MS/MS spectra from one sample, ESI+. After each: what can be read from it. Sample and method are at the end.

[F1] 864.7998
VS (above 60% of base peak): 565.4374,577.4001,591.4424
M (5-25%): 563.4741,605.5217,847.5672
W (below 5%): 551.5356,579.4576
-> Composition C54H106NO6+; not identified further. This scan alone may not settle the call. Some main peaks are unassigned, so the spectrum may be mixed. Observed at 26.6 min.

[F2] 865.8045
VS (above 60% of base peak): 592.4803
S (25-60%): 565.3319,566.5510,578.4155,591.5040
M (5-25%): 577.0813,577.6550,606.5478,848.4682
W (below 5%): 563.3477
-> Best ion formula, uncertain: C53H105N2O6+. Another ion of the same compound would help confirm this. Some main peaks are unassigned, so the spectrum may be mixed. Observed at 26.6 min.

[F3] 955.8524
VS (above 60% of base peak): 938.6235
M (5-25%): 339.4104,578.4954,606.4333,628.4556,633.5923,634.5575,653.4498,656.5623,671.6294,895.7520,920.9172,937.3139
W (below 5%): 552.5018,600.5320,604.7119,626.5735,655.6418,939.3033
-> Best ion formula, uncertain: C61H112NO6+. The selected precursor is its M+1 isotope peak. Observed at 26.6 min.

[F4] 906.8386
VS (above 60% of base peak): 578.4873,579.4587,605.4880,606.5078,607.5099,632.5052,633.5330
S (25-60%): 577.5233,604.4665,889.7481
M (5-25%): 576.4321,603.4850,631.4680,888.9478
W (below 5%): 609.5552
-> Best ion formula, uncertain: C57H112NO6+. This scan alone may not settle the call. Some main peaks are unassigned, so the spectrum may be mixed. Observed at 26.8 min.

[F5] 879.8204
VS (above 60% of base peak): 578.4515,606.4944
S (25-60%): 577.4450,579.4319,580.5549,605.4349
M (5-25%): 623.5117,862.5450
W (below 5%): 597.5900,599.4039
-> Best ion formula, uncertain: C55H108NO6+. The selected precursor is its M+1 isotope peak. Observed at 26.8 min.

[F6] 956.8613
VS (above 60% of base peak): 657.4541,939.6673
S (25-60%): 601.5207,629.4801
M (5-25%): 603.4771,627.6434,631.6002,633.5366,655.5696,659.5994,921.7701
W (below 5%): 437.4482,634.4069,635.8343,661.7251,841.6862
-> Best ion formula, uncertain: C61H114NO6+. Some main peaks are unassigned, so the spectrum may be mixed. Observed at 27.3 min.

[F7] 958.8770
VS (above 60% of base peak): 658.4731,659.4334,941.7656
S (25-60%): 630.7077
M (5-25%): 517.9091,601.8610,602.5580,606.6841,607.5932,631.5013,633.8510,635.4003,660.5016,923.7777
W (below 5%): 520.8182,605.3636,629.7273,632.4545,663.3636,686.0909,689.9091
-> Best ion formula, uncertain: C61H116NO6+. This scan alone may not settle the call. Some main peaks are unassigned, so the spectrum may be mixed. Observed at 27.3 min.

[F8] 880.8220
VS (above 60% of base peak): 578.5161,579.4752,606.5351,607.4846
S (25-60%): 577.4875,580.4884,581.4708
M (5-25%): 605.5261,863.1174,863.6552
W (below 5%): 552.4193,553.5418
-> Best ion formula, uncertain: C55H108NO6+. The selected precursor is its M+2 isotope peak. Observed at 27.4 min.

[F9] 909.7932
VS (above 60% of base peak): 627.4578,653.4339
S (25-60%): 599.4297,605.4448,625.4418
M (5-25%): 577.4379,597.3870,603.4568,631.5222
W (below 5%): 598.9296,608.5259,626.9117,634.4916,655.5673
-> Best ion formula, uncertain: C57H106NaO6+. Observed at 27.4 min.
Annotated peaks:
  631.5222 = C38H72NaO5+
  627.4578 = C37H64NaO6+
  599.4297 = C35H60NaO6+

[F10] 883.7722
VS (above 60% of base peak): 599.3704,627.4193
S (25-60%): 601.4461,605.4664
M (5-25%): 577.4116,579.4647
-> Best ion formula, uncertain: C55H104NaO6+. Another ion of the same compound would help confirm this. Some main peaks are unassigned, so the spectrum may be mixed. Observed at 27.6 min.

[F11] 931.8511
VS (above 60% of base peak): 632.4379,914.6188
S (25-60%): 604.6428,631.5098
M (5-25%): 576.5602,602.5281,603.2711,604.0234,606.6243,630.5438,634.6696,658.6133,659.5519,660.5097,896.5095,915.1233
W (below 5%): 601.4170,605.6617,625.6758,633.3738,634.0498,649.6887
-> Best ion formula, uncertain: C59H112NO6+. The selected precursor is its M+1 isotope peak. Observed at 27.6 min.

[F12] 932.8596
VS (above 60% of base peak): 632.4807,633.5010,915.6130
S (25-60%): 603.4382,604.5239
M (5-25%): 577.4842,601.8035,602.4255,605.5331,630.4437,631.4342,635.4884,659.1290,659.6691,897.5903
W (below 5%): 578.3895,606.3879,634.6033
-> Best ion formula, uncertain: C59H114NO6+. Some main peaks are unassigned, so the spectrum may be mixed. Observed at 27.6 min.

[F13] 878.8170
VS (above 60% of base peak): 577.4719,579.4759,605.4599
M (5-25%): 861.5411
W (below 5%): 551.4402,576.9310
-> Best ion formula, uncertain: C55H108NO6+. This scan alone may not settle the call. Some main peaks are unassigned, so the spectrum may be mixed. Observed at 27.7 min.

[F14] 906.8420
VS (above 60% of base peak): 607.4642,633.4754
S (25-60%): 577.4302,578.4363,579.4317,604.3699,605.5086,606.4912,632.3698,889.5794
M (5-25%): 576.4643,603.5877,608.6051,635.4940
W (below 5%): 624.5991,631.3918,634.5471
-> Best ion formula, uncertain: C57H112NO6+. This scan alone may not settle the call. Some main peaks are unassigned, so the spectrum may be mixed. Observed at 27.8 min.

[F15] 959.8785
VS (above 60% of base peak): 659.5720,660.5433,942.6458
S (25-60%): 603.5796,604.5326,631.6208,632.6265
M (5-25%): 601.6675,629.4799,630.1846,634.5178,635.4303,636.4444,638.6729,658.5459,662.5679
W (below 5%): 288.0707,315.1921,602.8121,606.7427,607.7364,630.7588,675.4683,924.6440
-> Best ion formula, uncertain: C61H116NO6+. The selected precursor is its M+1 isotope peak. Observed at 27.8 min.

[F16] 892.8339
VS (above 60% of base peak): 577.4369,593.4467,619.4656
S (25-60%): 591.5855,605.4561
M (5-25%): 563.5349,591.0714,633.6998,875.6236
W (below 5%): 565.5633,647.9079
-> Best ion formula, uncertain: C56H110NO6+. This scan alone may not settle the call. Some main peaks are unassigned, so the spectrum may be mixed. Observed at 27.9 min.

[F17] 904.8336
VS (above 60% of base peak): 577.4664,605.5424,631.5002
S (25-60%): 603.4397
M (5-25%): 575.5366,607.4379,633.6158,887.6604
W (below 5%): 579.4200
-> Best ion formula, uncertain: C57H110NO6+. Observed at 27.9 min.
Annotated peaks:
  633.6158 = C42H81O3+
  575.5366 = C38H71O3+

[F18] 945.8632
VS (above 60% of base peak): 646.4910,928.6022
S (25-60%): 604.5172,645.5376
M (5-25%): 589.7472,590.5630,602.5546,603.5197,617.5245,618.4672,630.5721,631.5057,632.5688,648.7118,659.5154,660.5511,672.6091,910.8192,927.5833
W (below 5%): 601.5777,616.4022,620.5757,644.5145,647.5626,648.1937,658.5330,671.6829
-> Best ion formula, uncertain: C59H113N2O6+. Another ion of the same compound would help confirm this. Some main peaks are unassigned, so the spectrum may be mixed. Observed at 27.9 min.

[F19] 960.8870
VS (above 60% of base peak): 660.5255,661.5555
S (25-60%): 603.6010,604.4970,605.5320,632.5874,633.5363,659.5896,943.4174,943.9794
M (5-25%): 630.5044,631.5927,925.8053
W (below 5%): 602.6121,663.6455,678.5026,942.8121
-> Best ion formula, uncertain: C61H118NO6+. This scan alone may not settle the call. Some main peaks are unassigned, so the spectrum may be mixed. Observed at 28.0 min.

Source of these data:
Organism or sample type: Mus musculus
Mass spectrometer: LTQ-FT Thermo Scientific
Study design: Lipid droplets were isolated from hepatocytes of mice that were fed normal chow, fasted, or fed a high-fat diet. Lipidomic profiles of triacylglycerols and phospholipids were compared to see how nutritional stress changes the lipid droplet lipidome.
Sample: treatment: fed high-fat diet; genotype: wild type; method: TG positive mode LC-MS, LTQ ion trap; material: hepatocyte lipid droplets
Title: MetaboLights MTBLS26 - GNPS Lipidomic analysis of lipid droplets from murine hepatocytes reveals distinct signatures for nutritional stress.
